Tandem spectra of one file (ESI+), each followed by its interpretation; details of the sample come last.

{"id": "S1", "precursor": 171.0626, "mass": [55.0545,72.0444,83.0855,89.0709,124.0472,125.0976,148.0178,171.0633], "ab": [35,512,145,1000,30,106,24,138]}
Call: Best ion formula, uncertain: C6H12NaO4+. It comes off at 7.6 min.

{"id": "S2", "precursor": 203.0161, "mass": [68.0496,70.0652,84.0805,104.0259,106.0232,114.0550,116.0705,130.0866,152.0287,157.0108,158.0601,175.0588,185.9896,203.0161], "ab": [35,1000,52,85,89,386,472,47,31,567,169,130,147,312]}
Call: Likely formula C5H10Cl2N2O2 ([M+H]+, ion C5H11Cl2N2O2+). What was isolated is the M+2 isotope of that ion. It comes off at 7.6 min.

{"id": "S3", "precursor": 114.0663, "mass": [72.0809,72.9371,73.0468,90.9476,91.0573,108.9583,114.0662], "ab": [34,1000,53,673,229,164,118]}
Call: Best ion formula, uncertain: C4H8N3O+. This spectrum alone may not be enough to confirm it. Much of the strong signal is not assigned to this ion. It comes off at 7.7 min.

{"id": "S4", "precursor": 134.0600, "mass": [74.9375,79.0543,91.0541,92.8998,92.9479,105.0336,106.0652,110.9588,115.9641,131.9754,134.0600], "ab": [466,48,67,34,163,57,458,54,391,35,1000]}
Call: Ion formula C8H8NO+; adduct and structure open. May be an in-source fragment. It comes off at 7.7 min.

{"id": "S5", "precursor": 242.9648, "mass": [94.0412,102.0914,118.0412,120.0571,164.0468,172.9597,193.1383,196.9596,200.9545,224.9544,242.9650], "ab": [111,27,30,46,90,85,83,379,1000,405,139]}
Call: Likely formula C9H7BrO3 ([M+H]+, ion C9H8BrO3+). It comes off at 7.7 min.
Peak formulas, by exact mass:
- 94.0412 C6H6O+•
- 172.9597 C6H6BrO+ (loss of C3H2O2)
- 196.9596 C8H6BrO+ (loss of CH2O2)
- 200.9545 C7H6BrO2+ (loss of C2H2O)
- 224.9544 C9H6BrO2+ (loss of H2O)
- 242.9650 C9H8BrO3+ (precursor)

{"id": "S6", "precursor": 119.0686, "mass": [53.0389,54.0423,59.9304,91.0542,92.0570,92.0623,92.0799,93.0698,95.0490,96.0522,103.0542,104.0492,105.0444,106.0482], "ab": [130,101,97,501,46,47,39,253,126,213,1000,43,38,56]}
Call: No confident formula. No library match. It comes off at 7.6 min.

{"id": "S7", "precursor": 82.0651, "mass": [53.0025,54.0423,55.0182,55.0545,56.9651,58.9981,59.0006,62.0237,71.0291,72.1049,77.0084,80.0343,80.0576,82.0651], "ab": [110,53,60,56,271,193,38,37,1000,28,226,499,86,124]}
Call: Ion formula C5H8N+; adduct and structure open. This ion alone may not settle the call. Much of the strong signal is not assigned to this ion. It comes off at 7.5 min.

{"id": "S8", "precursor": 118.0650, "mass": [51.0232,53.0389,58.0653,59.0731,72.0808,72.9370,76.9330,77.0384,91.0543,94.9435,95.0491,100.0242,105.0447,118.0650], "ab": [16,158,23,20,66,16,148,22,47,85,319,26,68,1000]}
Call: Ion formula C8H8N+; adduct and structure open. It comes off at 7.6 min.

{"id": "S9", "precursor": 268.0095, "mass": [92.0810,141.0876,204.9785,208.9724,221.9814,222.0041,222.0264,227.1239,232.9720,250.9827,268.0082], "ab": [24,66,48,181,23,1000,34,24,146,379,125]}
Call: Losses from the precursor: NH3 to 250.9827, H2O + NH3 to 232.9720, CH2O2 to 222.0041. Formula candidates: C11H10NO3S2+ 0.77. If right, neutral C11H9NO3S2, [M+H]+. Under C11H10NO3S2+: fragments: 250.9827 C11H7O3S2+, 222.0041 C10H8NOS2+, 208.9724 C9H5O2S2+. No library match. It comes off at 7.8 min.

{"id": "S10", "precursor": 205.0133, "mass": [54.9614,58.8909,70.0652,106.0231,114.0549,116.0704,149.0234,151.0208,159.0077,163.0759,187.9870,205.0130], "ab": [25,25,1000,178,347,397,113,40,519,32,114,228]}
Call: Losses from the precursor: NH3 to 187.9870, CH2O2 to 159.0077. No confident formula. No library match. It comes off at 7.6 min.

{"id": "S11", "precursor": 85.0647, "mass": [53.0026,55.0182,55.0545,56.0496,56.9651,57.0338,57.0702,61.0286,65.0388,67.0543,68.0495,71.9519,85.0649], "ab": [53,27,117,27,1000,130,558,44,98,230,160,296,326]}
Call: Likely formula C5H8O ([M+H]+, ion C5H9O+). It comes off at 7.6 min.

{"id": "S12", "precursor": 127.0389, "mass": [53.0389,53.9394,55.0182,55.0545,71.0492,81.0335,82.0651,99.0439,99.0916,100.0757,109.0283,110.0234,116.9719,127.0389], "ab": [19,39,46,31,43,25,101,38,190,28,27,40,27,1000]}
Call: Ion formula C6H7O3+; adduct and structure open. It comes off at 7.5 min.

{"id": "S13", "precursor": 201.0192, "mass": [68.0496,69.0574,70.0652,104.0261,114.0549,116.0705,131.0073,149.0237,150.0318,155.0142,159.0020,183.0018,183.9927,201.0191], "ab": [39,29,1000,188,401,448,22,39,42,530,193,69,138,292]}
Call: Likely formula C5H10Cl2N2O2 ([M+H]+, ion C5H11Cl2N2O2+). It comes off at 7.6 min.
Peak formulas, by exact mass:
- 70.0652 C4H8N+ (loss of CH3Cl2NO2)
- 104.0261 C4H7ClN+ (loss of CH4ClNO2)
- 116.0705 C5H10NO2+ (loss of HCl2N)
- 150.0318 C5H9ClNO2+ (loss of H2ClN)
- 155.0142 C4H9Cl2N2+ (loss of CH2O2)
- 183.9927 C5H8Cl2NO2+ (loss of NH3)
- 201.0191 C5H11Cl2N2O2+ (precursor)
Possible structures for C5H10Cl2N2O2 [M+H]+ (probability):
- 2-amino-5-(dichloroamino)pentanoic acid, NC(CCCN(Cl)Cl)C(=O)O 49%
- O=C(O)C(CCCNCl)NCl (in silico) 6%
- none of these 45%

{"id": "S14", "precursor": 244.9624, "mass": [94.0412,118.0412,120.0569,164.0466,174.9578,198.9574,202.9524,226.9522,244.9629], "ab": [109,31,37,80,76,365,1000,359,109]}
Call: Likely inorganic or metal-containing ion. It comes off at 7.7 min.

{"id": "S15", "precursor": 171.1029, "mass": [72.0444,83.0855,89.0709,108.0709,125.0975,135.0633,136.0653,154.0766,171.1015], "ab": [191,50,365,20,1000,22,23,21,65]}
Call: Losses from the precursor: CH2O2 to 125.0975. Small ions: 83.0855 C6H11+. No confident formula. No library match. It comes off at 7.6 min.

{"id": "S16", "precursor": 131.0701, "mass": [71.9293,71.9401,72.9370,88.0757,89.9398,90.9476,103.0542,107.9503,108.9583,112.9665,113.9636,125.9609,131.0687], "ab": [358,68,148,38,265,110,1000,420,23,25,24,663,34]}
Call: Likely inorganic or metal-containing ion. It comes off at 7.6 min.

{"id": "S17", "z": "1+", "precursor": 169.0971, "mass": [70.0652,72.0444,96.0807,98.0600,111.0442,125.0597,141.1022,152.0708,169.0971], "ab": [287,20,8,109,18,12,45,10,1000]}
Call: [M+H]+ of C8H12N2O2, probably Cyclo(-Ala-Pro), CC1N=C(O)C2CCCN2C1=O. Likely class: Carboxylic acids and derivatives. It comes off at 7.7 min.
Peak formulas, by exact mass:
- 70.0652 C4H8N+ pyrrolinium (proline/pyrrolidine immonium)
- 72.0444 C3H6NO+ (loss of C5H7NO)
- 98.0600 C5H8NO+ (loss of C3H5NO)
- 111.0442 C6H7O2+ (loss of C2H6N2)
- 125.0597 C7H9O2+ (loss of CH4N2)
- 141.1022 C7H13N2O+ (loss of CO)
- 169.0971 C8H13N2O2+ (precursor)
Possible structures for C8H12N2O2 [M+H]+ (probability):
- Cyclo(-Ala-Pro), CC1N=C(O)C2CCCN2C1=O 71%
- none of these 29%

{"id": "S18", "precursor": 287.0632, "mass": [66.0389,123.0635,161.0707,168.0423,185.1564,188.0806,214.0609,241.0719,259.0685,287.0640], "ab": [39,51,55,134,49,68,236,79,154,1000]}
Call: Likely formula C12H12N2O5 ([M+Na]+, ion C12H12N2NaO5+). A better scan would help confirm this. It comes off at 7.7 min.
Peak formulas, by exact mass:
- 161.0707 C9H9N2O+ (loss of C3H3NaO4)
- 168.0423 C9H7NNaO+ (loss of C3H5NO4)
- 214.0609 C11H11NaO3+•
- 259.0685 C11H12N2NaO4+ (loss of CO)
- 287.0640 C12H12N2NaO5+ (precursor)
Possible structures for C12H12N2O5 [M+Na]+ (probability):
- O=CNC(CC1(O)C(=O)Nc2ccccc21)C(=O)O (in silico) 10%
- none of these 90%

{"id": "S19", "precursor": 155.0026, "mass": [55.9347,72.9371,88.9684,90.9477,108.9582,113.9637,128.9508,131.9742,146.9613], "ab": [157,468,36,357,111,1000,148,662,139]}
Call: Likely inorganic or metal-containing ion. It comes off at 7.7 min.

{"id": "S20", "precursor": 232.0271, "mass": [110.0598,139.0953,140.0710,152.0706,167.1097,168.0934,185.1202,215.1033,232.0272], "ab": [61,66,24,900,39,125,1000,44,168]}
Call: Ion formula C8H10NO5S+; adduct and structure open. It comes off at 7.7 min.

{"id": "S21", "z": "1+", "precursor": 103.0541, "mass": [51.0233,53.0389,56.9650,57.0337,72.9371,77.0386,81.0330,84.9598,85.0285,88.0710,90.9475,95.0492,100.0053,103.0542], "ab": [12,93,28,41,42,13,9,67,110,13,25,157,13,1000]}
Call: Ion formula C8H7+; adduct and structure open. It comes off at 7.7 min.

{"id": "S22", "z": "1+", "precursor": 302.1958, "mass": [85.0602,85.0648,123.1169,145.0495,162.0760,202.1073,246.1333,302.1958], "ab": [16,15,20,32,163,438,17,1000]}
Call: [M+H]+ of C15H27NO5, probably CC1(C)CC(O)CC(C)(C)N1CCOC(=O)CCC(=O)O. It comes off at 7.6 min.
Peak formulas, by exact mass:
- 123.1169 C9H15+ (loss of C6H13NO5)
- 145.0495 C6H9O4+ (loss of C9H19NO)
- 162.0760 C6H12NO4+ (loss of C9H16O)
- 202.1073 C9H16NO4+ (loss of C6H12O)
- 302.1958 C15H28NO5+ (precursor)
Possible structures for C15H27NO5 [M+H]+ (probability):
- CC1(C)CC(O)CC(C)(C)N1CCOC(=O)CCC(=O)O 73%
- none of these 27%

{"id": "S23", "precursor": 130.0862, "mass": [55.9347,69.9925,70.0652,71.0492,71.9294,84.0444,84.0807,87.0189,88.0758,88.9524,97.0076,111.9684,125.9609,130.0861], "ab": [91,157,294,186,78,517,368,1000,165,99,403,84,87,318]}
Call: Likely formula C6H11NO2 ([M+H]+, ion C6H12NO2+). It comes off at 7.5 min.

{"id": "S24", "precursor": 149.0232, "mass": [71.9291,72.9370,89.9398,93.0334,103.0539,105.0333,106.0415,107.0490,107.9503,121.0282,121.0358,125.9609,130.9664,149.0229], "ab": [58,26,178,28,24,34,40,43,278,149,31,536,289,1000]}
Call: Likely inorganic or metal-containing ion. It comes off at 7.7 min.

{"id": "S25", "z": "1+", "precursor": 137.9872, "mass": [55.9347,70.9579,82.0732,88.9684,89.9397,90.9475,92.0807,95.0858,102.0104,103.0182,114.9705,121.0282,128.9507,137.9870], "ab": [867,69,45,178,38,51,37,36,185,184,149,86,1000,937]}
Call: Probably not a sample metabolite as such: iron adduct ion, FeC4H6N2+. It comes off at 7.7 min.

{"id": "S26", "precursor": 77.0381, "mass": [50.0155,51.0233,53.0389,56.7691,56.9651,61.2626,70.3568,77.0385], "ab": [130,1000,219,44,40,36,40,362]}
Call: Best ion formula, uncertain: C6H5+. It comes off at 7.6 min.
Peak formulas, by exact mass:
- 50.0155 C4H2+•
- 51.0233 C4H3+ (loss of C2H2)
- 77.0385 C6H5+ (precursor)
Possible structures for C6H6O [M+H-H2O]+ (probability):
- Phenol, Oc1ccccc1 56%
- none of these 44%

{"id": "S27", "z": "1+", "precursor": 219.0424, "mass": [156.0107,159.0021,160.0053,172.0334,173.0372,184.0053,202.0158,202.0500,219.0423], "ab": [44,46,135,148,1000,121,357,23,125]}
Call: Probably not a sample metabolite as such: iron adduct ion, FeC6H15N2O3+. It comes off at 7.6 min.

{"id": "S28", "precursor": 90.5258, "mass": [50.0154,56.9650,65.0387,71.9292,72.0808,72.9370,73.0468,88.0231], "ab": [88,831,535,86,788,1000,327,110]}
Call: No confident formula. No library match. It comes off at 7.5 min.

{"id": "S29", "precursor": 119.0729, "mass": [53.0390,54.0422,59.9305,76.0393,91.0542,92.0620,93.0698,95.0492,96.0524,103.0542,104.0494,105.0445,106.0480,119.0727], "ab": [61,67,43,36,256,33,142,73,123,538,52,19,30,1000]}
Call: Small ions: 104.0494 C7H6N+, 103.0542 C8H7+, 91.0542 C7H7+, 53.0390 C4H5+. No confident formula. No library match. It comes off at 7.6 min.

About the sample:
Species: Homo sapiens
Method: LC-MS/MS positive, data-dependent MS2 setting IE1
Material: plasma
Title: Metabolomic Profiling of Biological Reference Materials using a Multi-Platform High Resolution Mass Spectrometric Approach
